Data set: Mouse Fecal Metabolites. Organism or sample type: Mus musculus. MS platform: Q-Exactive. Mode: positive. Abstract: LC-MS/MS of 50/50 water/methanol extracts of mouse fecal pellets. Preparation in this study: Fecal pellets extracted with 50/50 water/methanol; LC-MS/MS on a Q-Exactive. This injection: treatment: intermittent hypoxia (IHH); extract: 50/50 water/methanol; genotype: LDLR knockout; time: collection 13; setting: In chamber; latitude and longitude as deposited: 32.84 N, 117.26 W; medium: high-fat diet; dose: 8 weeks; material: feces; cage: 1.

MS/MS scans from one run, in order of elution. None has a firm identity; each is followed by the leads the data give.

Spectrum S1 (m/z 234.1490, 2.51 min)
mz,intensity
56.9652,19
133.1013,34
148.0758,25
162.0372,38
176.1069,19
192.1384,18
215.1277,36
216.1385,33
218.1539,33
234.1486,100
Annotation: Precursor loses H2O to 216.1385, C2H2O to 192.1384. Best ion formula, uncertain: C14H20NO2+.

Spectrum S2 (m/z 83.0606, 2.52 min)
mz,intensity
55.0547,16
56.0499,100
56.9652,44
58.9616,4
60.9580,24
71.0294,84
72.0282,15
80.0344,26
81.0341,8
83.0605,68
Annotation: Precursor loses HCN to 56.0499. The ion is C4H7N2+. A better scan would help confirm this.

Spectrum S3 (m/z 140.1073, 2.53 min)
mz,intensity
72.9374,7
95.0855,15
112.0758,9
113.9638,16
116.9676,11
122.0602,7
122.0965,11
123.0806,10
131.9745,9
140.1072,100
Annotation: Precursor loses NH3 to 123.0806, H2O to 122.0965, C2H4 to 112.0758, CH3NO to 95.0855. The ion is C8H14NO+.

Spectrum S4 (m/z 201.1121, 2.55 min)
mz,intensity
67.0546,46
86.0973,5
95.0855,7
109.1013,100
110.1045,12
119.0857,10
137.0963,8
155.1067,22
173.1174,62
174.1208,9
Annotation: Precursor loses CO to 173.1174, CH2O2 to 155.1067. Tentatively Camphoric acid, CC1(C(=O)O)CCC(C(=O)O)C1(C)C (C10H16O4, [M+H]+).
Chance of each structure for C10H16O4 [M+H]+: Camphoric acid, CC1(C(=O)O)CCC(C(=O)O)C1(C)C: 0.62; none of these: 0.38

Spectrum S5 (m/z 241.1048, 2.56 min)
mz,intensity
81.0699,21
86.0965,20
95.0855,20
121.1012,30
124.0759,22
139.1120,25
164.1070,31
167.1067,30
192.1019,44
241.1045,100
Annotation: Small ions: 95.0855 C7H11+, 86.0965 C5H12N+, 81.0699 C6H9+. Often a marker: 86.0965 (leucine or isoleucine immonium); isomers are possible.

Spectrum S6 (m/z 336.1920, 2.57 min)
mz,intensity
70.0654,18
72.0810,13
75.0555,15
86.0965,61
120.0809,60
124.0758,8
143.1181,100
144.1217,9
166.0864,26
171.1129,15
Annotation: Tentatively Gly-Leu-Phe, CC(C)CC(NC(=O)CN)C(=O)NC(Cc1ccccc1)C(=O)O or a related isomer (C17H25N3O4, [M+H]+).
Chance of each structure for C17H25N3O4 [M+H]+: Gly-Leu-Phe, CC(C)CC(NC(=O)CN)C(=O)NC(Cc1ccccc1)C(=O)O: 0.29; Gly-Phe-Leu, CC(C)CC(NC(=O)C(Cc1ccccc1)NC(=O)CN)C(=O)O: 0.05; Gly-Phe-Ile, CCC(C)C(NC(=O)C(Cc1ccccc1)NC(=O)CN)C(=O)O: 0.05; Gly-Ile-Phe, CCC(C)C(NC(=O)CN)C(=O)NC(Cc1ccccc1)C(=O)O: 0.05; none of these: 0.56

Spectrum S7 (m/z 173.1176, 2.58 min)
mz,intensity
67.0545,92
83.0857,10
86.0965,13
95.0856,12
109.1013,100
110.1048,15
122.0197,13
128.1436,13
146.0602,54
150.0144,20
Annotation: Precursor loses CH2O2 + H2O to 109.1013. Small ions: 109.1013 C8H13+, 95.0856 C7H11+, 67.0545 C5H7+.

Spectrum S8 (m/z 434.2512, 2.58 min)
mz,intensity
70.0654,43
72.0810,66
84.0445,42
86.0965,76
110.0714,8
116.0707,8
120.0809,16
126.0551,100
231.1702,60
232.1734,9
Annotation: Precursor loses C8H13NO5 to 231.1702. Likely formula C19H35N3O8 ([M+H]+, ion C19H36N3O8+).

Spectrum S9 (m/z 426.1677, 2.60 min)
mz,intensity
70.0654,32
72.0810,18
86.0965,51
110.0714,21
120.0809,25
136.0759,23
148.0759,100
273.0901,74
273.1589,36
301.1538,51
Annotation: Small ions: 120.0809 C8H10N+, 86.0965 C5H12N+, 70.0654 C4H8N+. Often a marker: 120.0809 (phenylalanine immonium), 86.0965 (leucine or isoleucine immonium), 70.0654 (proline immonium); isomers are possible. Tentative formulas, best first: C19H28N3O6S+, score 0.16.

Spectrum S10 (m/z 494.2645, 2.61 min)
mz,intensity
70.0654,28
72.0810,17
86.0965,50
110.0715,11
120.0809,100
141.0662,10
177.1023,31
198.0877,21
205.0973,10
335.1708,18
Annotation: Best ion formula, uncertain: C23H36N5O7+.

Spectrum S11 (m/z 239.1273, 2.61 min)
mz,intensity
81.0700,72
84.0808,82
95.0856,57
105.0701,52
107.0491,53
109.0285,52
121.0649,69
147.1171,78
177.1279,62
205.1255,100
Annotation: Small ions: 147.1171 C11H15+, 84.0808 C5H10N+, 81.0700 C6H9+. Often a marker: 84.0808 (lysine or pipecolate immonium); isomers are possible.

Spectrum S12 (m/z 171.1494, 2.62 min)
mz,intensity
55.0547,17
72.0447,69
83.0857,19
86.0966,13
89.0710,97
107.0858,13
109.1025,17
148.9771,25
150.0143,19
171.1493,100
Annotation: Tentatively 3-Cyclohexyl-1,1-dimethylurea, CN(C)C(=O)NC1CCCCC1 (C9H18N2O, [M+H]+).
Chance of each structure for C9H18N2O [M+H]+: 3-Cyclohexyl-1,1-dimethylurea, CN(C)C(=O)NC1CCCCC1: 0.61; none of these: 0.39

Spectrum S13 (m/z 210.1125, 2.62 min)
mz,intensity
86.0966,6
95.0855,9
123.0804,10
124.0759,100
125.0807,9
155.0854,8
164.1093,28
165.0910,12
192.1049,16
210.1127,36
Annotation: Precursor loses CH3NO to 165.0910. Likely formula C11H15NO3 ([M+H]+, ion C11H16NO3+).

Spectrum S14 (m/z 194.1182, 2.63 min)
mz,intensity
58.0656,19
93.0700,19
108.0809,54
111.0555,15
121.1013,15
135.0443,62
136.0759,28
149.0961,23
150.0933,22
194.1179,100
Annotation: Precursor loses CH3NO to 149.0961, C3H9N to 135.0443. Likely formula C11H15NO2 ([M+H]+, ion C11H16NO2+).

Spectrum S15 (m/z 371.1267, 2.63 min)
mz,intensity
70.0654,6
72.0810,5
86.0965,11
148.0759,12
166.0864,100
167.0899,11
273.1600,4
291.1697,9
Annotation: Small ions: 86.0965 C5H12N+, 72.0810 C4H10N+, 70.0654 C4H8N+. Tentative formulas, best first: C16H23N2O6S+, score 0.23.
